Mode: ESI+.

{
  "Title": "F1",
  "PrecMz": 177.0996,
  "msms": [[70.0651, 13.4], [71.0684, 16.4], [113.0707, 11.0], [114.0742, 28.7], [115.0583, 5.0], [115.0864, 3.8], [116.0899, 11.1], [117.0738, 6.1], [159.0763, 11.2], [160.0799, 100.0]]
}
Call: Composition C8H14N2NaO+; not identified further. This ion alone may not settle the call. Some main peaks are unassigned, so the spectrum may be mixed. Elutes at 1.7 min.

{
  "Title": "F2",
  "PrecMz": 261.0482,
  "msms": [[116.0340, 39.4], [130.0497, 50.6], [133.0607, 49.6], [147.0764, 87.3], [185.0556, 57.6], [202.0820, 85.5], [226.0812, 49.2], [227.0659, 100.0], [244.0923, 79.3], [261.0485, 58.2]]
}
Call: Low-mass fragments fit 147.0764 C5H11N2O3+, 130.0497 C5H8NO3+, 116.0340 C4H6NO3+. No formula scored well. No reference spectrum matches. Elutes at 1.6 min.

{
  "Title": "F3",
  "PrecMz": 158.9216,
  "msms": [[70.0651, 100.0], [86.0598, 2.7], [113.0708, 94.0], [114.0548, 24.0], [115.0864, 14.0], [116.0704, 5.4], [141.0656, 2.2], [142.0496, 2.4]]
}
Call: No formula scored well. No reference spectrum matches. Elutes at 1.6 min.

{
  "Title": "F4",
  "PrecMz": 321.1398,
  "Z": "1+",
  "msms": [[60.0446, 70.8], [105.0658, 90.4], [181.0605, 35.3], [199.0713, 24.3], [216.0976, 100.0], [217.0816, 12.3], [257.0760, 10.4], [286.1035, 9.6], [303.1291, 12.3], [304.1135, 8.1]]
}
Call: Tentatively Ser-Gln-Ser, NC(=O)CCC(NC(=O)C(N)CO)C(=O)NC(CO)C(=O)O or a related isomer (C11H20N4O7, [M+H]+). Estimated probability 0.51. Elutes at 1.7 min.
Ranked candidates for C11H20N4O7 [M+H]+: 0.41 Ser-Gln-Ser, NC(=O)CCC(NC(=O)C(N)CO)C(=O)NC(CO)C(=O)O; 0.59 something else
Peak formulas, by exact mass: 304.1135: C11H18N3O7+ (NH3 lost); 303.1291: C11H19N4O6+ (H2O lost); 286.1035: C11H16N3O6+ (H2O + NH3 lost); 257.0760: C10H13N2O6+ (CH8N2O lost); 217.0816: C8H13N2O5+; 216.0976: C8H14N3O4+; 199.0713: C8H11N2O4+; 181.0605: C8H9N2O3+; 105.0658: C3H9N2O2+; 60.0446: C2H6NO+

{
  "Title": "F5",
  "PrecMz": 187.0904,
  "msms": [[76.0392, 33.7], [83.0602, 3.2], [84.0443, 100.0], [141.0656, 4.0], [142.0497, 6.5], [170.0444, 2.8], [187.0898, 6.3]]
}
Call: Low-mass fragments fit 84.0443 C4H6NO+. Possible markers: 84.0443 (glutamate or glutamine fragment). No formula scored well. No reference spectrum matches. Elutes at 1.7 min.

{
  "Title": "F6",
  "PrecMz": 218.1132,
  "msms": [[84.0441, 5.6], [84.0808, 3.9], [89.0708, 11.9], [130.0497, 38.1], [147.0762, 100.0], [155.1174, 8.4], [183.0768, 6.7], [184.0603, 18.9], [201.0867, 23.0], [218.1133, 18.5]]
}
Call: Tentatively Alanyl-l-glutamine, CC(N)C(=O)NC(CCC(N)=O)C(=O)O or a related isomer (C8H15N3O4, [M+H]+). Likely class: Carboxylic acids and derivatives. Estimated probability 0.63. Elutes at 1.7 min.
Ranked candidates for C8H15N3O4 [M+H]+: 0.63 Alanyl-l-glutamine, CC(N)C(=O)NC(CCC(N)=O)C(=O)O; 0.37 something else
Peak formulas, by exact mass: 218.1133: C8H16N3O4+ precursor; 201.0867: C8H13N2O4+ (NH3 lost); 183.0768: C8H11N2O3+ (H2O + NH3 lost); 147.0762: C5H11N2O3+ (C3H5NO lost); 130.0497: C5H8NO3+ (C3H8N2O lost); 89.0708: C3H9N2O+; 84.0441: C4H6NO+

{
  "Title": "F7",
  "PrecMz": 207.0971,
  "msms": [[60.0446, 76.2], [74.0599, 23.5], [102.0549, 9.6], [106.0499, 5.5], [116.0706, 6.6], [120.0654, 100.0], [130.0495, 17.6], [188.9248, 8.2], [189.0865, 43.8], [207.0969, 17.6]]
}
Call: Tentatively Serinylthreonine, CC(O)C(NC(=O)C(N)CO)C(=O)O or a related isomer (C7H14N2O5, [M+H]+). Likely class: Carboxylic acids and derivatives. Estimated probability 0.70. Elutes at 1.7 min.
Ranked candidates for C7H14N2O5 [M+H]+: 0.70 Serinylthreonine, CC(O)C(NC(=O)C(N)CO)C(=O)O; 0.30 something else
Peak formulas, by exact mass: 207.0969: C7H15N2O5+ precursor; 189.0865: C7H13N2O4+ (H2O lost); 130.0495: C5H8NO3+ (C2H7NO2 lost); 120.0654: C4H10NO3+ (C3H5NO2 lost); 116.0706: C5H10NO2+ (C2H5NO3 lost); 106.0499: C3H8NO3+; 102.0549: C4H8NO2+; 74.0599: C3H8NO+; 60.0446: C2H6NO+

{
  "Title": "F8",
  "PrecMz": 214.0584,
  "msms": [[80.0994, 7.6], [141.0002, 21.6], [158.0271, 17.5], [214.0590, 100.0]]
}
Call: Tentative composition C6H13KN3O3+. A better scan would help confirm this. Elutes at 1.6 min.

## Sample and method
Organism or sample type: Homo sapiens
Material: saliva
Method: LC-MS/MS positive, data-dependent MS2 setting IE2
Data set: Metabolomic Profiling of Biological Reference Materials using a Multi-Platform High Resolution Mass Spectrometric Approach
